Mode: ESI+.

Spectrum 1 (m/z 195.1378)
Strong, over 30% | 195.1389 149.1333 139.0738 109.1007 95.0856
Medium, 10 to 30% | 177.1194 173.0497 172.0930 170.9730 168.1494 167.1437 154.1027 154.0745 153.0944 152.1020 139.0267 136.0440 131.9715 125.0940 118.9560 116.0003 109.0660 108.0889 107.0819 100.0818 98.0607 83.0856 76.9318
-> Ion formula C12H19O2+; adduct and structure open. RT 3.7 min.

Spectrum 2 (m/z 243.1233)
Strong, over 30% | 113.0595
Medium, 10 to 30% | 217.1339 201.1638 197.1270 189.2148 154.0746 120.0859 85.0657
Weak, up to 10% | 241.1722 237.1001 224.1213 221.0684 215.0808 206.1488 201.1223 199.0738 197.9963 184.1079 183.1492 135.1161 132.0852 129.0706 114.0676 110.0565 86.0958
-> Fragments with one fitting formula: 135.1161 C10H15+, 86.0958 C5H12N+, 85.0657 C5H9O+. Tentative formulas, best first: C12H19O5+ (score 0.23, explains 32%). RT 3.4 min.

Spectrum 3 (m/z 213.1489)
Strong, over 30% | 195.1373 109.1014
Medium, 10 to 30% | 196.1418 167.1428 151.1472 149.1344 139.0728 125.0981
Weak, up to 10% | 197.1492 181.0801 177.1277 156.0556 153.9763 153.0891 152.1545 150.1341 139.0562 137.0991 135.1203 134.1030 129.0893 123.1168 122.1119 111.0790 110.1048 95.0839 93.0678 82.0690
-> Ion C12H21O3+, likely [M+H]+ of C12H20O3; structure open. This scan alone may not settle the call. Estimated probability 0.88. RT 3.7 min.
Peak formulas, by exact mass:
109.1014 C8H13+
111.0790 C7H11O+
123.1168 C9H15+
151.1472 C11H19+
167.1428 C11H19O+
177.1277 C12H17O+
195.1373 C12H19O2+

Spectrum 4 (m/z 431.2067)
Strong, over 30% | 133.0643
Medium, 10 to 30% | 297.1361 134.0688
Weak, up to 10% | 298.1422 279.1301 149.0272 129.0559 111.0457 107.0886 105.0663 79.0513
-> Ion formula probably C24H31O7+. This scan alone may not settle the call. Estimated probability 0.77. RT 3.7 min.
Peak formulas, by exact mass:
133.0643 C9H9O+

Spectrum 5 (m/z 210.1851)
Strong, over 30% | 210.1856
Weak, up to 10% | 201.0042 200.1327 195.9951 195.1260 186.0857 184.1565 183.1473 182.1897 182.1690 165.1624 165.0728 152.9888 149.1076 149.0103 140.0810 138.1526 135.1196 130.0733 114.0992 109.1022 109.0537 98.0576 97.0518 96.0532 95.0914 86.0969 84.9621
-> Ion C13H24NO+, likely [M+H]+ of C13H23NO; structure open. RT 3.6 min.

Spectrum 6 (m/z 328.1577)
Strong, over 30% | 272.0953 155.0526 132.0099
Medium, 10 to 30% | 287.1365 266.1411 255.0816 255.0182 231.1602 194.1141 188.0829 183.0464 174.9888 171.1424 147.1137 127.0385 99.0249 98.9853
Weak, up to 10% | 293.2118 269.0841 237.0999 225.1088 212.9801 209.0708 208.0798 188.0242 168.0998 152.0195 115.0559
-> Ion formula probably C16H26NO4S+. Estimated probability 0.58. RT 3.7 min.
Peak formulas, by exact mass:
99.0249 C5H7S+
127.0385 C6H7O3+
132.0099 C4H6NO2S+
155.0526 C8H11OS+
183.0464 C9H11O2S+
208.0798 C11H14NOS+
269.0841 C13H17O4S+
272.0953 C12H18NO4S+

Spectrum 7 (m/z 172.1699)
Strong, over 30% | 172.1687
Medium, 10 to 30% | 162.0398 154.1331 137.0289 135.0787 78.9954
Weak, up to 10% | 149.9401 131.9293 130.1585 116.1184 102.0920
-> Ion C10H22NO+, likely [M+H]+ of C10H21NO; structure open. RT 3.4 min.

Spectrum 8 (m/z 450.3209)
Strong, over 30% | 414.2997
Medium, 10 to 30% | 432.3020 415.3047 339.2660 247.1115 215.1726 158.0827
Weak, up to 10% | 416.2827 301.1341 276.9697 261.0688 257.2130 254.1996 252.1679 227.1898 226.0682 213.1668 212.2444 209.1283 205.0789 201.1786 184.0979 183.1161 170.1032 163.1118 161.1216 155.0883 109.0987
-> [M+H]+ of C26H43NO5; probably Glycohyodeoxycholic acid, CC(CCC(=O)NCC(=O)O)C1CCC2C3CC(O)C4CC(O)CCC4(C)C3CCC12C or a near isomer. Likely class: Steroids and steroid derivatives. Estimated probability 0.90. RT 3.6 min.
Candidates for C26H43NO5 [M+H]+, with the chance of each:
glycodeoxycholic acid, CC(CCC(=O)NCC(=O)O)C1CCC2C3CCC4CC(O)CCC4(C)C3CC(O)C12C: 0.30
Glycohyodeoxycholic acid, CC(CCC(=O)NCC(=O)O)C1CCC2C3CC(O)C4CC(O)CCC4(C)C3CCC12C: 0.07
something else: 0.63
Peak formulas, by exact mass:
163.1118 C11H15O+
183.1161 C14H15+
247.1115 C18H15O+
339.2660 C24H35O+
414.2997 C26H40NO3+

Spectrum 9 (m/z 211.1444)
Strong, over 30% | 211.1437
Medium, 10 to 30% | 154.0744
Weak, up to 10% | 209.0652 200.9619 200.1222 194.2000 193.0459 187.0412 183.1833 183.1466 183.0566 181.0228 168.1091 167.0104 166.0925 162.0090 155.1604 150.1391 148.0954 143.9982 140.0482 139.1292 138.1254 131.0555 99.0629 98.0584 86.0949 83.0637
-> Ion C11H19N2O2+, likely [M+H]+ of C11H18N2O2; structure open. RT 4.0 min.

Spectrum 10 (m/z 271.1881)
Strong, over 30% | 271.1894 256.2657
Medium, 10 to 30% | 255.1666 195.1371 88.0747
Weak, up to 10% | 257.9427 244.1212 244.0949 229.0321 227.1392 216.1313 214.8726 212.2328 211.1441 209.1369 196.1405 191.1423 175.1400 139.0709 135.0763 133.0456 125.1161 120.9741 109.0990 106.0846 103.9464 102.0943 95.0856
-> Not annotated. RT 3.4 min.

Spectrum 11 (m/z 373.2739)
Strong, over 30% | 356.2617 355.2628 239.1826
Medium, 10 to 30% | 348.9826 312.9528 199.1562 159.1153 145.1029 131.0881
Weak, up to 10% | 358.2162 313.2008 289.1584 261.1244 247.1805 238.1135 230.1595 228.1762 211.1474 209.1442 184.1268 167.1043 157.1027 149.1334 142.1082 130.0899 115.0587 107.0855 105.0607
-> Ion formula C24H37O3+; adduct and structure open. Some main peaks are unassigned, so the spectrum may be mixed. RT 3.5 min.

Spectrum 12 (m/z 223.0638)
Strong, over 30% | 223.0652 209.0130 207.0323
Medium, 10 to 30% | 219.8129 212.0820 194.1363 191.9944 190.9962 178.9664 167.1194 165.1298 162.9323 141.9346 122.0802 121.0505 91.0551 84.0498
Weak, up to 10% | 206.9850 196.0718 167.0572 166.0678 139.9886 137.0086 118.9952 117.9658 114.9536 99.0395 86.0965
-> Likely siloxane background ion. This scan alone may not settle the call. Estimated probability 0.93. RT 3.3 min.

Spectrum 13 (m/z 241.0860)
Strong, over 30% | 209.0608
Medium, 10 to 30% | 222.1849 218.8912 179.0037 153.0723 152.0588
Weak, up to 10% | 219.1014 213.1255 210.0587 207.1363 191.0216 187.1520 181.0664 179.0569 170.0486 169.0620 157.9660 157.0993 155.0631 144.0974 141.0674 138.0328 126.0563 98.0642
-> Ion C15H13O3+, likely [M+H]+ of C15H12O3; structure open. RT 3.6 min.

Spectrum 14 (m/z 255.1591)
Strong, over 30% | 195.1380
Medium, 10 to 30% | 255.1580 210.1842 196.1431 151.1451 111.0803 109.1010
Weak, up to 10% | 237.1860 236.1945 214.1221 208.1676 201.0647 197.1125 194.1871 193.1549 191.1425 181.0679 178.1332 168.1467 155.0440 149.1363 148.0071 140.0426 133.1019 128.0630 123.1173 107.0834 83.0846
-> Ion C14H23O4+, likely [M+H]+ of C14H22O4; structure open. Estimated probability 0.74. RT 3.4 min.
Peak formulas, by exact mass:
109.1010 C8H13+
111.0803 C7H11O+
123.1173 C9H15+
133.1019 C10H13+
191.1425 C13H19O+
195.1380 C12H19O2+
255.1580 C14H23O4+ (precursor)

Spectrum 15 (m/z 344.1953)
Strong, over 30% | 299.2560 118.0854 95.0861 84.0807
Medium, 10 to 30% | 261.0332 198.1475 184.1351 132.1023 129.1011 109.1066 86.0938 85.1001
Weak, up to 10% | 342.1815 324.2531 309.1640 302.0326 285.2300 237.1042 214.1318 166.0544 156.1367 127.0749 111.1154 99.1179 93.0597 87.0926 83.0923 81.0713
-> Fragments with one fitting formula: 132.1023 C6H14NO2+, 118.0854 C5H12NO2+, 111.1154 C8H15+, 95.0861 C7H11+, 87.0926 C4H11N2+, 85.1001 C6H13+, 84.0807 C5H10N+. Commonly read as 84.0807 (lysine or pipecolate immonium), though other structures fit. RT 3.5 min.

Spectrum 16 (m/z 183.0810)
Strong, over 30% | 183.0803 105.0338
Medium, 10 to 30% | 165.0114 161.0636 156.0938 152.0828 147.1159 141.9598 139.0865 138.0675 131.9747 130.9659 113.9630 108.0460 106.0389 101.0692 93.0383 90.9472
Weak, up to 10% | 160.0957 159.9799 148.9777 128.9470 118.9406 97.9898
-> Tentatively Benzophenone, O=C(c1ccccc1)c1ccccc1 or a related isomer (C13H10O, [M+H]+). Some main peaks are unassigned, so the spectrum may be mixed. RT 3.8 min.

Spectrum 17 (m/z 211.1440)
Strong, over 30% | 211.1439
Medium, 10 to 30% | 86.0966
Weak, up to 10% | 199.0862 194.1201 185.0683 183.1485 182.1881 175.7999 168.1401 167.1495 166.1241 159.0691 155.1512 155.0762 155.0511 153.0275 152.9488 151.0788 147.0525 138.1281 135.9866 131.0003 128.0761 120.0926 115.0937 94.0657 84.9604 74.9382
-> Ion C11H19N2O2+, likely [M+H]+ of C11H18N2O2; structure open. RT 3.6 min.

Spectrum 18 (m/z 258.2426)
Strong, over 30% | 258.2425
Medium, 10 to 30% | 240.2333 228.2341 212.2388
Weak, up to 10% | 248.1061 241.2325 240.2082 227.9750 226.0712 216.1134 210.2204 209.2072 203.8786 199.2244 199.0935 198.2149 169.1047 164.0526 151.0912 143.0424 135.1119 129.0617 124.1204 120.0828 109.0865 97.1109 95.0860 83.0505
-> Ion C15H32NO2+, likely [M+H]+ of C15H31NO2; structure open. RT 3.5 min.

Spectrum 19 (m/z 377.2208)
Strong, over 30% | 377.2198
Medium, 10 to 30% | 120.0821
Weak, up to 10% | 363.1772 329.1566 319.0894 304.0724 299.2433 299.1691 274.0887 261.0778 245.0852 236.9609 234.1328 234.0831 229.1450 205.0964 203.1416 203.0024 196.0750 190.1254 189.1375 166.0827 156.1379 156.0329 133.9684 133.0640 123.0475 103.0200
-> Ion formula probably C22H30N2NaO2+. This ion alone may not settle the call. RT 3.6 min.

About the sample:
Species named by the depositors: Homo sapiens
Mass spectrometer: maXis
Study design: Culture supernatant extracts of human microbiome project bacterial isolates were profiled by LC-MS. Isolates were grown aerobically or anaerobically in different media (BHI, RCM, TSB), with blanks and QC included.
Medium: reinforced clostridial medium
Method: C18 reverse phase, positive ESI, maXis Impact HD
Strain: Propionibacterium acnes HL001PA1
Material: culture supernatant
Setting: anaerobic
Extract: SPE, 100% methanol elution
Data set: HMP cultures full set
